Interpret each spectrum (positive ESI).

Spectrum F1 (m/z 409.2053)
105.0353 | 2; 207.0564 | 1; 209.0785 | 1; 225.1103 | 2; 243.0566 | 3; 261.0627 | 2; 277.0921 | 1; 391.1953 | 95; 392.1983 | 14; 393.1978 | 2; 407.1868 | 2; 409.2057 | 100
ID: Losses from the precursor: H2O to 391.1953. Ranked ion formulas (unconfirmed): C23H26FN4O2+ (89% of fragment height); C20H27F2N4O3+ (94% of fragment height). The first would be C23H25FN4O2 as [M+H]+. Elutes at 161 s.

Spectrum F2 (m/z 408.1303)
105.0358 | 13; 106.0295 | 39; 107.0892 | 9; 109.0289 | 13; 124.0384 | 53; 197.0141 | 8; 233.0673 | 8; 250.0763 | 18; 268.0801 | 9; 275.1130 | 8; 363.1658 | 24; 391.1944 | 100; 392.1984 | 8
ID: Tentative composition C19H22NO9+. Elutes at 168 s.

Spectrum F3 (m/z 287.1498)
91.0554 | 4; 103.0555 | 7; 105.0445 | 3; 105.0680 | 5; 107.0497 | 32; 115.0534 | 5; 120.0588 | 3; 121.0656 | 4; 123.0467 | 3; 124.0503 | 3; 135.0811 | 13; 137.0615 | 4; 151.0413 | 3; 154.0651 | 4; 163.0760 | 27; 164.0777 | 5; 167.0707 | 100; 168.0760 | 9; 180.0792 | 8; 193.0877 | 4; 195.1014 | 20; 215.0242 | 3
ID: [M+H]+ of C14H22O6; best candidate, uncertain: COc1cc(CCCO)cc(OC)c1OC(CO)CO. Class: Benzene and substituted derivatives. Elutes at 169 s.
Ranked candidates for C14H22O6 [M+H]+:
COc1cc(CCCO)cc(OC)c1OC(CO)CO: 0.64
something else: 0.36
Peaks:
91.0554: C7H7+
103.0555: C8H7+
107.0497: C7H7O+
115.0534: C9H7+
121.0656: C8H9O+
135.0811: C9H11O+
137.0615: C8H9O2+
167.0707: C9H11O3+
193.0877: C11H13O3+
195.1014: C11H15O3+

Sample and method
Organism or sample type: Homo sapiens
Acquired on: maXis
Preparation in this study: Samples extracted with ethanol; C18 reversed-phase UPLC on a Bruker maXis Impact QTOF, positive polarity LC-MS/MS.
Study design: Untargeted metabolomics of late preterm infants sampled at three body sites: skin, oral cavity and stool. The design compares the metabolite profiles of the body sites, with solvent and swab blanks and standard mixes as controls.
Clinical group: healthy late preterm infant
Method: C18 RP-UPLC maXis Impact positive mode
Material: oral cavity swab
MassIVE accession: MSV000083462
